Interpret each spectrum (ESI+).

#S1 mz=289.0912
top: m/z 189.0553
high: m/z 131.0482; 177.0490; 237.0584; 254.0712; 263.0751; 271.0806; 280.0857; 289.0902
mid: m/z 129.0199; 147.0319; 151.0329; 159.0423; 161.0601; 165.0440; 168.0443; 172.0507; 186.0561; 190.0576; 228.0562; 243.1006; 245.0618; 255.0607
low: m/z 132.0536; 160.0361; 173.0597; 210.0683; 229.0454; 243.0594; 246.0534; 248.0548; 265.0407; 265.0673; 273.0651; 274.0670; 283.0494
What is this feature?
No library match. No formula scored well. Losses from the precursor: H2O to 271.0806. tR 375 s.

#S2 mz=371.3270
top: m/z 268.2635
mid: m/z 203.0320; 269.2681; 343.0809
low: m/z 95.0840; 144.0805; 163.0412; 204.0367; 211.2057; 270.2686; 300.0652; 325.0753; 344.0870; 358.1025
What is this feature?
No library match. Ranked ion formulas (unconfirmed): C21H43N2O3+ (33% of fragment height). tR 383 s.

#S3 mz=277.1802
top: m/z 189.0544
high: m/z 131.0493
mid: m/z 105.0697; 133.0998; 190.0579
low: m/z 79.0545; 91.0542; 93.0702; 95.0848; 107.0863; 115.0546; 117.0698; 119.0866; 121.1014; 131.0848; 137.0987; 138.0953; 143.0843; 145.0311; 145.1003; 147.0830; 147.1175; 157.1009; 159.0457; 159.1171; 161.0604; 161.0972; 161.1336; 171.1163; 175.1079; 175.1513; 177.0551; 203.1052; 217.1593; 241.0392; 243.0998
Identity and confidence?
Likely formula C17H24O3 ([M+H]+, ion C17H25O3+). Much of the strong signal is not assigned to this ion. tR 362 s.

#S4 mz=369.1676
top: m/z 369.1678 [C20H26NaO5+ precursor]
high: m/z 185.0208 [C9H6NaO3+]
mid: m/z 203.0342 [C11H7O4+]
low: m/z 107.0859 [C8H11+]; 110.0702; 137.1319 [C10H17+]; 147.0444 [C9H7O2+]; 177.1282 [C12H17O+]; 186.0293; 207.1376 [C13H19O2+]; 208.1412; 209.0277; 209.1498; 285.0602; 337.1503; 337.6575
Identity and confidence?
[M+Na]+ of C20H26O5; best candidate, uncertain: COC(C)(C)C(O)CCC(C)=CCOc1ccc2ccc(=O)oc2c1. Estimated probability 0.52. tR 358 s.
Structure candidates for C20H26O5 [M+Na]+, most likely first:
COC(C)(C)C(O)CCC(C)=CCOc1ccc2ccc(=O)oc2c1: 0.52
not listed: 0.48

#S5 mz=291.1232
top: m/z 189.0550 [C11H9O3+]; 219.0643 [C12H11O4+ (C4H8O lost)]
high: m/z 161.0597 [C10H9O2+]
mid: m/z 131.0486 [C9H7O+]; 133.0683; 178.0575; 220.0686; 241.0384
low: m/z 159.0453; 162.0646; 190.0612; 218.9949; 250.0469
Identity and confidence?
Likely formula C16H18O5 ([M+H]+, ion C16H19O5+). Estimated probability 0.80. tR 390 s.
Structure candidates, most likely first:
Isosibiricin, COc1cc(OC)c2ccc(=O)oc2c1CC(=O)C(C)C as [M+H]+: 0.10
Sibiricin, COc1cc(OC)c2ccc(=O)oc2c1CC1OC1(C)C as [M+H]+: 0.04
Isomexoticin, COc1cc(OC)c2ccc(=O)oc2c1CC(O)C(C)(C)O as [M+H-H2O]+: 0.03
not listed: 0.83

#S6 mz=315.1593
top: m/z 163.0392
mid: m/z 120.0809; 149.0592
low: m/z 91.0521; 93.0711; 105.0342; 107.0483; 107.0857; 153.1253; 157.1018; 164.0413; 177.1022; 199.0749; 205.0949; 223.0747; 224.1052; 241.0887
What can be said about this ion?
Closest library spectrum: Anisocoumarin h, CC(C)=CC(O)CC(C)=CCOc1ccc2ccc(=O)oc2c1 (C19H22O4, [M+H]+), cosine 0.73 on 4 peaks; too weak to name it. No formula scored well. By mass alone: 120.0809 C8H10N+, 107.0857 C8H11+. Often a marker: 120.0809 (phenylalanine immonium); isomers are possible. tR 359 s.

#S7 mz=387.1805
top: m/z 203.0336 [C11H7O4+]
mid: m/z 153.1276 [C10H17O+]; 204.0366
low: m/z 93.0701; 107.0853; 135.1163 [C10H15+]; 147.0441 [C9H7O2+]; 154.1300; 159.0442; 215.0334 [C12H7O4+]; 359.0766
Best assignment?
Tentatively COC(CCC(C)=CCOc1c2ccoc2cc2oc(=O)ccc12)C(C)(C)O or a related isomer (C22H26O6, [M+H]+). Estimated probability 0.52. tR 380 s.
Structure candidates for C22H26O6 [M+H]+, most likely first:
COC(C)(C)C(O)CCC(C)=CCOc1c2ccoc2cc2oc(=O)ccc12: 0.30
COC(CCC(C)=CCOc1c2ccoc2cc2oc(=O)ccc12)C(C)(C)O: 0.11
not listed: 0.59

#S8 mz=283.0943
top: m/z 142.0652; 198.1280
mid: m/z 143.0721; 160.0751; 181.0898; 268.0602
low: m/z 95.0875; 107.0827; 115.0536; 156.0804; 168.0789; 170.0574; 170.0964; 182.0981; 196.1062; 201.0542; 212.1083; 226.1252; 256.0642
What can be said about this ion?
The ion is C15H16NaO4+. Another ion of the same compound would help confirm this. Much of the strong signal is not assigned to this ion. tR 373 s.

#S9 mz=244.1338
top: m/z 130.0646 [C9H8N+]; 188.0713 [C11H10NO2+ (C4H8 lost)]
high: m/z 131.0480; 158.0618
mid: m/z 189.0560; 227.0604
low: m/z 103.0530; 117.0694 [C9H9+]; 129.0668; 131.0692; 155.0822; 159.0434 [C10H7O2+ (C5H11N lost)]; 159.0649; 161.0564; 169.0635; 173.0600 [C11H9O2+ (C4H9N lost)]; 175.0405; 185.0578; 201.0573; 242.0788
Best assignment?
Best ion formula, uncertain: C15H18NO2+. Estimated probability 0.66. tR 352 s.
Structure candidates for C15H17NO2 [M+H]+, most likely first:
Atanine, COc1c(CC=C(C)C)c(=O)[nH]c2ccccc12: 0.29
not listed: 0.71

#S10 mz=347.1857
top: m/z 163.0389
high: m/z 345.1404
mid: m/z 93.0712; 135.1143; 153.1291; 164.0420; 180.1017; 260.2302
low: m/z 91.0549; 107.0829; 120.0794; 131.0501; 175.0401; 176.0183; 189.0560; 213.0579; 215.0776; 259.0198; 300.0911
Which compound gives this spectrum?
Best ion formula, uncertain: C20H27O5+. Another ion of the same compound would help confirm this. Much of the strong signal is not assigned to this ion. tR 359 s.

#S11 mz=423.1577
top: m/z 163.0392 [C9H7O3+]
high: m/z 98.9839 [H4O4P+]; 107.0859 [C8H11+]; 135.1171 [C10H15+]
mid: m/z 93.0699 [C7H9+]; 127.0162 [C2H8O4P+]; 164.0412; 175.0392 [C10H7O3+]; 189.0552 [C11H9O3+]
low: m/z 91.0539 [C7H7+]; 105.0417; 105.0722; 107.0501; 108.0895; 116.9938; 119.0505; 119.0851; 121.0997; 136.1189; 147.0424; 151.0392 [C8H7O3+]; 153.0322; 153.0553 [C8H9O3+]; 181.0619; 187.0437; 191.0688; 215.0674; 228.0805; 252.0865; 277.1809; 278.1740; 297.1451; 390.0632; 390.0914; 395.0705
Annotation?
Best ion formula, uncertain: C21H28O7P+. Estimated probability 0.54. tR 373 s.

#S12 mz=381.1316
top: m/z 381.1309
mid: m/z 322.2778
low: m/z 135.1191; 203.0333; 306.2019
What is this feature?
The ion is C20H22NaO6+. Another ion of the same compound would help confirm this. tR 395 s.

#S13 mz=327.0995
top: m/z 203.1065 [C13H15O2+]
high: m/z 161.0591 [C10H9O2+]; 189.0549 [C11H9O3+]; 219.0662
mid: m/z 149.0596 [C9H9O2+]; 204.1095; 220.0698; 242.2119; 265.0820
low: m/z 131.0471; 133.0631; 147.0438 [C9H7O2+]; 160.0470; 171.0810 [C12H11O+]; 187.0351; 190.0559; 203.0697 [C12H11O3+]; 207.0669; 231.0605; 242.0945; 243.1054; 245.1190
Best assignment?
[M+H]+ of C16H19ClO5; best candidate, uncertain: COc1cc2oc(=O)ccc2c(OC)c1CC(O)C(C)(C)Cl. Estimated probability 0.57. tR 354 s.
Structure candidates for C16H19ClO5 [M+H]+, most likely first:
COc1cc2oc(=O)ccc2c(OC)c1CC(O)C(C)(C)Cl: 0.57
not listed: 0.43

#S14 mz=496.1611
top: m/z 286.0713 [C15H12NO5+]
high: m/z 258.0762 [C14H12NO4+]; 496.1606 [C26H26NO9+ precursor]
mid: m/z 287.0753
low: m/z 259.0798; 288.0830; 337.1547; 337.6567; 478.1503 [C26H24NO8+ (H2O lost)]; 479.1526
What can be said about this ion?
Likely formula C26H25NO9 ([M+H]+, ion C26H26NO9+). Estimated probability 0.78. tR 360 s.
Structure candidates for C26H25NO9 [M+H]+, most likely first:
COc1cc(O)c2c(=O)c3ccc4c(c3n(C)c2c1)OC(CO)C(c1cc(OC)c(O)c(OC)c1)O4 (in silico): 0.14
not listed: 0.86

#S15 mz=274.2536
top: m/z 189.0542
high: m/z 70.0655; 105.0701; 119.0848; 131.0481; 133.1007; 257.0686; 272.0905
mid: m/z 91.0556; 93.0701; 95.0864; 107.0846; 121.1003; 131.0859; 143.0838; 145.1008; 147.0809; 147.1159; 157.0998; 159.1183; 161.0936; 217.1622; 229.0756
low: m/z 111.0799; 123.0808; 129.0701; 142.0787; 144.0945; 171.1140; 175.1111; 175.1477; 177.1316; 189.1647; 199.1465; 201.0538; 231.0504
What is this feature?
Best ion formula, uncertain: C19H32N+. A better scan would help confirm this. tR 361 s.

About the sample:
Source given for the study: food metagenome
MS platform: maXis
This injection: method: dilution 1x; extract: ethanol
Project: GFOP - Food - Plate16 fruit/veg
